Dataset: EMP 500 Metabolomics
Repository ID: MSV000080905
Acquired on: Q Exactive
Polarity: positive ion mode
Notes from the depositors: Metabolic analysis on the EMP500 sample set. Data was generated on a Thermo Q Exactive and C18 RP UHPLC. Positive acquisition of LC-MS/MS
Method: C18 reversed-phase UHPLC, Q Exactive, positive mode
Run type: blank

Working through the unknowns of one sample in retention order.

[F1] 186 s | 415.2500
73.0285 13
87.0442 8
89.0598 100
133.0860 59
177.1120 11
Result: Best ion formula, uncertain: C22H39O5S+. Another ion of the same compound would help confirm this. Confidence 0.72.
Peak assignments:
  73.0285 C3H5O2+
  87.0442 C4H7O2+

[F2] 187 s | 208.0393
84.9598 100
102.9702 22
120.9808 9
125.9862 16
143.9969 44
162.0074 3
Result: Reads as calcium adduct ion (CaC7H10N3O2+). Confidence 0.80.

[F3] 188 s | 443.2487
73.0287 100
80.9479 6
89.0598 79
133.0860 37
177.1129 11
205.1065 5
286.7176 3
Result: C19H39O11+; most likely C19H38O11 as [M+H]+. No structure assigned. Confidence 0.76.
Peak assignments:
  73.0287 C3H5O2+
  89.0598 C4H9O2+
  177.1129 C8H17O4+
  205.1065 C9H17O5+
Structure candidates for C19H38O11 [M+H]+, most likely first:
  O=COCCOCCOCCOCCOCCOCCOCCOCCOCCO (in silico), p=0.17
  O=C(O)CCOCCOCCOCCOCCOCCOCCOCCOCCO, p=0.05
  none of these, p=0.78

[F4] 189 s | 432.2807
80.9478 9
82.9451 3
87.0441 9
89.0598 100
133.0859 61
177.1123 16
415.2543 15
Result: Likely Nonaethylene glycol, OCCOCCOCCOCCOCCOCCOCCOCCOCCO (C18H38O10, [M+NH4]+). Likely class: Organooxygen compounds. Confidence 0.87.
Peak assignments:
  87.0441 C4H7O2+
  89.0598 C4H9O2+ (*CCOCCO)
  177.1123 C8H17O4+ (*CCOCCOCCOCCO)
  415.2543 C18H39O10+ (NH3 lost)
Structure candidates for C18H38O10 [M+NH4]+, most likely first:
  Nonaethylene glycol, OCCOCCOCCOCCOCCOCCOCCOCCOCCO, p=0.87
  none of these, p=0.13

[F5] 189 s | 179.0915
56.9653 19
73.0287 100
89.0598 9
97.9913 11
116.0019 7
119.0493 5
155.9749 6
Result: Best ion formula, uncertain: C7H15O5+. Confidence 0.63.
Peak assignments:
  73.0287 C3H5O2+
  89.0598 C4H9O2+ (C3H6O3 lost)
Structure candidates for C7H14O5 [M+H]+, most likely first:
  2-[2-(2-hydroxyethoxy)ethoxy]ethyl formate, O=COCCOCCOCCO, p=0.40
  none of these, p=0.60

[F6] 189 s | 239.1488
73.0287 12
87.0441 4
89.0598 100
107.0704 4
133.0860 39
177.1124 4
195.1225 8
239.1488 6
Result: Likely pentaethylene glycol, OCCOCCOCCOCCOCCO (C10H22O6, [M+H]+). Likely class: Organooxygen compounds. Confidence 0.88.
Peak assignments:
  73.0287 C3H5O2+
  87.0441 C4H7O2+
  89.0598 C4H9O2+ (*CCOCCO)
  195.1225 C8H19O5+ (C2H4O lost)
  239.1488 C10H23O6+ precursor
Structure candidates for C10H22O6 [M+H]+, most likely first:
  pentaethylene glycol, OCCOCCOCCOCCOCCO, p=0.88
  none of these, p=0.12

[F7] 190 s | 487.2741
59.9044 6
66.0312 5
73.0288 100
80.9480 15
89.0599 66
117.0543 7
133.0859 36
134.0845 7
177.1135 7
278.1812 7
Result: Best ion formula, uncertain: C21H43O12+. Confidence 0.54.
Peak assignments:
  73.0288 C3H5O2+
  89.0599 C4H9O2+
  117.0543 C5H9O3+
Structure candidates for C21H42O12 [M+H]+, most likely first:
  O=COCCOCCOCCOCCOCCOCCOCCOCCOCCOCCO (in silico), p=0.14
  none of these, p=0.86

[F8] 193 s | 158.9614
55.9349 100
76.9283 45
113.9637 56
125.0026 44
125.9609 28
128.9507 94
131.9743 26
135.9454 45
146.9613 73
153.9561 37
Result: Likely inorganic or metal-containing ion. Confidence 0.80.

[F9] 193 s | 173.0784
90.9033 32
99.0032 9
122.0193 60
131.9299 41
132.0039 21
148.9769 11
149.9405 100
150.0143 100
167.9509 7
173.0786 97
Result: Best ion formula, uncertain: C6H14NaO4+. A better scan would help confirm this. Much of the strong signal is not assigned to this ion.

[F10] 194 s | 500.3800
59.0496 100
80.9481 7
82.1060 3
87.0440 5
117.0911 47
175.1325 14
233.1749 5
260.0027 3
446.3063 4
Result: Likely PPG (8), CC(O)COC(C)COC(C)COC(C)COC(C)COC(C)COC(C)COC(C)CO (C24H50O9, [M+NH4]+). Likely class: Organooxygen compounds. Confidence 0.71.
Peak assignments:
  59.0496 C3H7O+
  87.0440 C4H7O2+
  117.0911 C6H13O2+
  175.1325 C9H19O3+
  233.1749 C12H25O4+
Structure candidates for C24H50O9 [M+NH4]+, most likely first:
  PPG (8), CC(O)COC(C)COC(C)COC(C)COC(C)COC(C)COC(C)COC(C)CO, p=0.71
  CC(O)COC(C)COC(C)COC(C)COCC(C)OCC(C)OCC(C)OCC(C)O, p=0.06
  none of these, p=0.23

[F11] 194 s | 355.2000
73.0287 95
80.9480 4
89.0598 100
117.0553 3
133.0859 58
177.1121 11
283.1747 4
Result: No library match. Tentative formulas, best first: C17H33NaO4P+ (score 0.25, explains 73%). By mass alone: 89.0598 C4H9O2+, 73.0287 C3H5O2+.

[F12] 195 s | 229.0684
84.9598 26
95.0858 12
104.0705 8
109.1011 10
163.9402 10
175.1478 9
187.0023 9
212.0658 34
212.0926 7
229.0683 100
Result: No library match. Formula: undetermined.

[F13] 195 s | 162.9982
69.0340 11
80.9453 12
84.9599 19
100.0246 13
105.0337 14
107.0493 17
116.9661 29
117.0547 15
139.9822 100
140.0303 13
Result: Likely inorganic or metal-containing ion. A better scan would help confirm this. Confidence 0.73.

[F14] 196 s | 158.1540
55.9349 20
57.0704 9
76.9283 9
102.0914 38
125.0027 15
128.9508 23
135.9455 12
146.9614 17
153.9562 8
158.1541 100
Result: C9H20NO+; most likely C9H19NO as [M+H]+. No structure assigned.

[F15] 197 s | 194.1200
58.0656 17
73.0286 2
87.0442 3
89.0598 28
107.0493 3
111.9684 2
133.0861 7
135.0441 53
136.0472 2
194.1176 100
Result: C11H16NO2+; most likely C11H15NO2 as [M+H]+. No structure assigned. Confidence 0.83.
Peak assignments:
  58.0656 C3H8N+
  87.0442 C4H7O2+
  107.0493 C7H7O+ (C4H9NO lost)
  135.0441 C8H7O2+ (C3H9N lost)
  194.1176 C11H16NO2+ precursor
Structure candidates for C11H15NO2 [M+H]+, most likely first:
  Butyl 4-aminobenzoate, CCCCOC(=O)c1ccc(N)cc1, p=0.20
  pentyl pyridine-4-carboxylate, CCCCCOC(=O)c1ccncc1, p=0.04
  none of these, p=0.76

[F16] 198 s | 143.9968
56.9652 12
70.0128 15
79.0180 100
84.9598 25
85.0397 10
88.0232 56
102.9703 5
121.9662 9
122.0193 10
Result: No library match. Formula: undetermined. By mass alone: 79.0180 C5H3O+.

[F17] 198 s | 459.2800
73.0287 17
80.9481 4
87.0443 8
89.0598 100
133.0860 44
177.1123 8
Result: [M+H]+ of C20H42O11; best candidate, uncertain: decaethylene glycol, OCCOCCOCCOCCOCCOCCOCCOCCOCCOCCO. Likely class: Organooxygen compounds. Confidence 0.66.
Peak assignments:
  73.0287 C3H5O2+
  87.0443 C4H7O2+
  89.0598 C4H9O2+
  177.1123 C8H17O4+
Structure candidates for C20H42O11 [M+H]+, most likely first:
  decaethylene glycol, OCCOCCOCCOCCOCCOCCOCCOCCOCCOCCO, p=0.66
  none of these, p=0.34

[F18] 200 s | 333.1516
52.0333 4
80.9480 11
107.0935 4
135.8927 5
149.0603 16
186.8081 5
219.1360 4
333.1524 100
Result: Best ion formula, uncertain: C13H26NaO8+. Another ion of the same compound would help confirm this.

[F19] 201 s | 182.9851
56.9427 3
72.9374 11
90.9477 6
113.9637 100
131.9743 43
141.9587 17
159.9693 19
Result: Likely inorganic or metal-containing ion. Confidence 0.80.

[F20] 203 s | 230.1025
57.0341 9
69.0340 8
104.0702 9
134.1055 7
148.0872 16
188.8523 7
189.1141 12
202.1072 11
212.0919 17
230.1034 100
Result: The ion is C10H16NO5+. A better scan would help confirm this. Confidence 0.93.
Peak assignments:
  57.0341 C3H5O+
  69.0340 C4H5O+
  104.0702 C4H10NO2+
  202.1072 C9H16NO4+ (CO lost)
  212.0919 C10H14NO4+ (H2O lost)
  230.1034 C10H16NO5+ precursor

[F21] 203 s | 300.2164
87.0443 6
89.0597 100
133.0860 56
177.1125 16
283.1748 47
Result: C16H30NO4+; most likely C16H26O4 as [M+NH4]+. No structure assigned. A better scan would help confirm this. Confidence 0.72.
Peak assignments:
  87.0443 C4H7O2+

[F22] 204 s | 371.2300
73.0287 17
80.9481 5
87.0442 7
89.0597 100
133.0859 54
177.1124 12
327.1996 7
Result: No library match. Formula: undetermined. By mass alone: 89.0597 C4H9O2+, 87.0442 C4H7O2+, 73.0287 C3H5O2+.

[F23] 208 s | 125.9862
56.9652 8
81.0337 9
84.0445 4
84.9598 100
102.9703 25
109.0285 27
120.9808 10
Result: Reads as calcium adduct ion (CaC3H4NO2+). Confidence 0.65.

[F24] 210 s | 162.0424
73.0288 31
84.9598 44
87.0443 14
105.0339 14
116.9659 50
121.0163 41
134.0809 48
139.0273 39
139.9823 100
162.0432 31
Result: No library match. Formula: undetermined.

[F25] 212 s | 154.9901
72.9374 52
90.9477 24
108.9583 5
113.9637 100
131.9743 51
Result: Likely inorganic or metal-containing ion. Confidence 0.80.

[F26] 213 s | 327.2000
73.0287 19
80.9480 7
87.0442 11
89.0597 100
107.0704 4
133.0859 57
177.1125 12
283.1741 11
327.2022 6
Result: Likely heptaethylene glycol, OCCOCCOCCOCCOCCOCCOCCO (C14H30O8, [M+H]+). Likely class: Organooxygen compounds. Confidence 0.74.
Peak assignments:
  73.0287 C3H5O2+
  87.0442 C4H7O2+
  89.0597 C4H9O2+ (*CCOCCO)
  107.0704 C4H11O3+ (*OCCOCCO)
  177.1125 C8H17O4+ (*CCOCCOCCOCCO)
  283.1741 C12H27O7+ (C2H4O lost)
  327.2022 C14H31O8+ precursor
Structure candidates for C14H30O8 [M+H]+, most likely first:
  heptaethylene glycol, OCCOCCOCCOCCOCCOCCOCCO, p=0.74
  none of these, p=0.26

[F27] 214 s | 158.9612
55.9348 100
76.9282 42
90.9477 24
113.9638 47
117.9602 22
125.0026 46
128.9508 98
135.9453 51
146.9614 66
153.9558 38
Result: Likely inorganic or metal-containing ion. Confidence 0.80.

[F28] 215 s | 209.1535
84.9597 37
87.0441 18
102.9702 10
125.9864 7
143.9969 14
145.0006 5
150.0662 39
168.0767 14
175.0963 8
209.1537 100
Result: The ion is C13H21O2+. A better scan would help confirm this.

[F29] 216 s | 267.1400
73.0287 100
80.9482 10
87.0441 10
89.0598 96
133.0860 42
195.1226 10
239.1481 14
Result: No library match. Formula: undetermined. By mass alone: 89.0598 C4H9O2+, 87.0441 C4H7O2+, 73.0287 C3H5O2+.

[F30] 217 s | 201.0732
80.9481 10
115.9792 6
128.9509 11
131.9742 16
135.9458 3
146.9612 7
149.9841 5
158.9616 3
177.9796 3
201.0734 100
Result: Likely inorganic or metal-containing ion. Confidence 0.80.

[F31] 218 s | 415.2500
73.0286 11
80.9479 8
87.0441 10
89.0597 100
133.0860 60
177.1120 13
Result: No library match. Tentative formulas, best first: C22H39O5S+ (score 0.66, explains 73%). If right, neutral C22H38O5S, [M+H]+. Assuming C22H39O5S+: fragments: 87.0441 C4H7O2+, 73.0286 C3H5O2+.

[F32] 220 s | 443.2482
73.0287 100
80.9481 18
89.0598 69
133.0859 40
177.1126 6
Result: C19H39O11+; most likely C19H38O11 as [M+H]+. No structure assigned. Confidence 0.76.
Peak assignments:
  73.0287 C3H5O2+
  89.0598 C4H9O2+
  177.1126 C8H17O4+
Structure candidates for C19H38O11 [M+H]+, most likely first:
  O=COCCOCCOCCOCCOCCOCCOCCOCCOCCO (in silico), p=0.17
  O=C(O)CCOCCOCCOCCOCCOCCOCCOCCOCCO, p=0.05
  none of these, p=0.78

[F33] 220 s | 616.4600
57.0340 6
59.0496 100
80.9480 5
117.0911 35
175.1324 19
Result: Likely PPG (10), CC(O)COC(C)COC(C)COC(C)COC(C)COC(C)COC(C)COC(C)COC(C)COC(C)CO (C30H62O11, [M+NH4]+). Likely class: Organooxygen compounds. Confidence 0.81.
Peak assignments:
  57.0340 C3H5O+
  59.0496 C3H7O+
  117.0911 C6H13O2+
  175.1324 C9H19O3+
Structure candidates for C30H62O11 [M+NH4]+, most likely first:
  PPG (10), CC(O)COC(C)COC(C)COC(C)COC(C)COC(C)COC(C)COC(C)COC(C)COC(C)CO, p=0.81
  CC(O)COC(C)COC(C)COC(C)COC(C)COCC(C)OCC(C)OCC(C)OCC(C)OCC(C)O, p=0.06
  none of these, p=0.13

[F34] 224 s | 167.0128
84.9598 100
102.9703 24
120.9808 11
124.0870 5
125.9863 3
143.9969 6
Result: Likely inorganic or metal-containing ion. Confidence 0.80.
